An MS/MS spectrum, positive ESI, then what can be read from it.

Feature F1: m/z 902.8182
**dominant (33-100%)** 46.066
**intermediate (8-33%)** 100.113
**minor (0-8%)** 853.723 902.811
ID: Ion formula probably C57H108NO6+. Confidence 0.61.

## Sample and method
Organism or sample type: Homo sapiens
Mass spectrometer: 6545 Q-TOF LC/MS
Dataset: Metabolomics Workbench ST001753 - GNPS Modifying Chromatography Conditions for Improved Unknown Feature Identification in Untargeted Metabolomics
